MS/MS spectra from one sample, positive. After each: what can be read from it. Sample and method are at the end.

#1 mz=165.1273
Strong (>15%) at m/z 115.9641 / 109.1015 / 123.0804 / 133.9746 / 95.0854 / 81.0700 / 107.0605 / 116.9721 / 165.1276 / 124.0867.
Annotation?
Best ion formula, uncertain: C11H17O+. RT 7.1 min.

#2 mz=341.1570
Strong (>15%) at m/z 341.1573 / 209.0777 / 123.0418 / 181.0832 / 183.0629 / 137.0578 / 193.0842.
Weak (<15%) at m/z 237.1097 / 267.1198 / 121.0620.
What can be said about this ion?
Best ion formula, uncertain: C15H26NaO7+. (p = 0.80). RT 8.8 min.
Fragment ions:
341.1573 = C15H26NaO7+ (precursor)
267.1198 = C12H20NaO5+ (C3H6O2 lost)
237.1097 = C11H18NaO4+
209.0777 = C9H14NaO4+
193.0842 = C9H14NaO3+
183.0629 = C7H12NaO4+
181.0832 = C8H14NaO3+
137.0578 = C6H10NaO2+
123.0418 = C5H8NaO2+
121.0620 = C6H10NaO+

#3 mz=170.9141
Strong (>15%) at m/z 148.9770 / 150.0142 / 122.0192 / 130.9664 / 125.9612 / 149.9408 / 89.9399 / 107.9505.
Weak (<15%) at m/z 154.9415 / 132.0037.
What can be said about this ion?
Likely inorganic or metal-containing ion. (p = 0.65). RT 12.4 min.

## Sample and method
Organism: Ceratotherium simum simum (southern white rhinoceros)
Instrument: Q Exactive
Study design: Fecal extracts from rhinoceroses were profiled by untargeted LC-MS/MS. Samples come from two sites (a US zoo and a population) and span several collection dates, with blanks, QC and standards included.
Extract: methanol-water (1:1)
Method: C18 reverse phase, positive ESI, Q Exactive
Material: feces
Sex: female
Latitude and longitude as deposited: 32.88 N, 117.23 W
Health: healthy
Setting: zoo
Study: SD Zoo - Rhino fecal samples 2019
Repository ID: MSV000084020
